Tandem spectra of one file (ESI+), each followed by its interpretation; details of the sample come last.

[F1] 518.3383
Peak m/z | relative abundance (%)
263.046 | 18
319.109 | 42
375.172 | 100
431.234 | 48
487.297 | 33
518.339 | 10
Losses from the precursor: CH5N to 487.297. Ranked ion formulas (unconfirmed): C30H49NO4P+ (score 0.31, explains 97%). Eluted at 6.0 min.

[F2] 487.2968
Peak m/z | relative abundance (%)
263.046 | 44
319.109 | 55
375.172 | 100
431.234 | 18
Tentatively CC(C)(C)c1cc2c(c(C(C)(C)C)c1)OP(=O)(O)Oc1c(cc(C(C)(C)C)cc1C(C)(C)C)C2 (C29H43O4P, [M+H]+). Class: Organic phosphoric acids and derivatives. Eluted at 6.0 min.
Possible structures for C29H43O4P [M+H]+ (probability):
  CC(C)(C)c1cc2c(c(C(C)(C)C)c1)OP(=O)(O)Oc1c(cc(C(C)(C)C)cc1C(C)(C)C)C2: 54%
  CC(C)(C)c1ccc2c(C(C)(C)C)c1Cc1c(C(C)(C)C)ccc(c1C(C)(C)C)OP(=O)(O)O2: 4%
  COP1(=O)Oc2c(cc(C(C)(C)C)cc2C(C)(C)C)-c2cc(C(C)(C)C)cc(C(C)(C)C)c2O1: 4%
  CC(C)(C)c1cc2c(c(C(C)(C)C)c1)Cc1c(cc(C(C)(C)C)cc1C(C)(C)C)OP(=O)(O)O2: 4%
  something else: 34%
Fragment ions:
  263.046 C13H12O4P+
  319.109 C17H20O4P+
  375.172 C21H28O4P+
  431.234 C25H36O4P+

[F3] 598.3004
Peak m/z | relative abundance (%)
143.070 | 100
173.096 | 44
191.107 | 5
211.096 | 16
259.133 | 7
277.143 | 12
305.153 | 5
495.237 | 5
Tentatively C=C(C)C(=O)OCC(O)COc1ccc(C(C)(C)c2ccc(OCC(COC(=O)C(=C)C)OC(=O)C(=C)C)cc2)cc1 (C33H40O9, [M+NH4]+). Eluted at 6.0 min.
Possible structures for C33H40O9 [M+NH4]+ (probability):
  C=C(C)C(=O)OCC(O)COc1ccc(C(C)(C)c2ccc(OCC(COC(=O)C(=C)C)OC(=O)C(=C)C)cc2)cc1: 70%
  C=C(C)OC(=O)CC(O)COc1ccc(C(C)(C)c2ccc(OCC(COC(=O)C(=C)C)OC(=O)C(=C)C)cc2)cc1: 5%
  something else: 25%
Fragment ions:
  143.070 C7H11O3+
  173.096 C12H13O+
  191.107 C12H15O2+
  211.096 C11H15O4+
  259.133 C16H19O3+
  277.143 C16H21O4+
  305.153 C21H21O2+
  495.237 C29H35O7+

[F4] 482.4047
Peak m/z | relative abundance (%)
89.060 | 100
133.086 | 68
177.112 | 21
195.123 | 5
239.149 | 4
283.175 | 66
Ion C25H56NO7+, likely [M+NH4]+ of C25H52O7; structure open. Class: Organooxygen compounds. Eluted at 6.0 min.
Possible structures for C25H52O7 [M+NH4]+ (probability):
  CCCCCCCCCCCCCOCCOCCOCCOCCOCCOCCO: 27%
  CCCCCCCCCCCC(C)OCCOCCOCCOCCOCCOCCO (in silico): 8%
  something else: 65%
Fragment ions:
  195.123 C8H19O5+
  239.149 C10H23O6+
  283.175 C12H27O7+

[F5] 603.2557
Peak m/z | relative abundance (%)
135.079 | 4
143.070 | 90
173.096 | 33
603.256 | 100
Tentatively C=C(C)C(=O)OCC(O)COc1ccc(C(C)(C)c2ccc(OCC(COC(=O)C(=C)C)OC(=O)C(=C)C)cc2)cc1 (C33H40O9, [M+Na]+). This scan alone may not settle the call. Eluted at 6.0 min.
Possible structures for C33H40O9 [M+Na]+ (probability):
  C=C(C)C(=O)OCC(O)COc1ccc(C(C)(C)c2ccc(OCC(COC(=O)C(=C)C)OC(=O)C(=C)C)cc2)cc1: 66%
  something else: 34%
Fragment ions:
  143.070 C7H11O3+
  173.096 C12H13O+
  603.256 precursor

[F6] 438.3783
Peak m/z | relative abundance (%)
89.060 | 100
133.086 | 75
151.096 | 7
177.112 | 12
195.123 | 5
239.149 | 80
Ion C23H52NO6+, likely [M+NH4]+ of C23H48O6; structure open. Class: Organooxygen compounds. Eluted at 6.0 min.
Possible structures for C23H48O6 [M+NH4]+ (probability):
  2-[2-[2-[2-(2-tridecoxyethoxy)ethoxy]ethoxy]ethoxy]ethanol, CCCCCCCCCCCCCOCCOCCOCCOCCOCCO: 20%
  CCCCCCCCCCCC(C)OCCOCCOCCOCCOCCO (in silico): 11%
  something else: 69%
Fragment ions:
  151.096 C6H15O4+
  195.123 C8H19O5+
  239.149 C10H23O6+

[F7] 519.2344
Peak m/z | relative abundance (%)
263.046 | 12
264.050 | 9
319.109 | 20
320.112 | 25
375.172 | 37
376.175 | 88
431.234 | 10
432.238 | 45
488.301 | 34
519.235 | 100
The ion is C29H36NaO7+. This ion alone may not settle the call. Much of the strong signal is not assigned to this ion. Eluted at 6.0 min.

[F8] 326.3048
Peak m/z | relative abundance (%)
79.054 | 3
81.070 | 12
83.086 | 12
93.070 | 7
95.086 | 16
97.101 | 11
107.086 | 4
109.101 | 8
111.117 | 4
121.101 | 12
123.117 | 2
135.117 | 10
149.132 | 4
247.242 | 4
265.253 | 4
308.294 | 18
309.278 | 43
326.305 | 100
Tentatively the lipid NAE 18:1 (C20H39NO2, [M+H]+). Eluted at 6.1 min.
Fragment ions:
  79.054 C6H7+
  81.070 C6H9+
  83.086 C6H11+
  93.070 C7H9+
  95.086 C7H11+
  97.101 C7H13+
  107.086 C8H11+
  109.101 C8H13+
  111.117 C8H15+
  121.101 C9H13+
  123.117 C9H15+
  135.117 C10H15+
  149.132 C11H17+
  247.242 C18H31+
  265.253 C18H33O+
  308.294 C20H38NO+
  309.278 C20H37O2+
  326.305 precursor

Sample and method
Species: Homo sapiens
Acquired on: Q Exactive
Study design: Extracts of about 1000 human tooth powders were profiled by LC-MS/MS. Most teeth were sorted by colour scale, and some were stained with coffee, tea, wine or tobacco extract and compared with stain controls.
Clinical group: no disease reported
Material: tooth powder
Extract: methanol-water (1:1)
Method: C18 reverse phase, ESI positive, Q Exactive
Study: phase2 1000 teeth
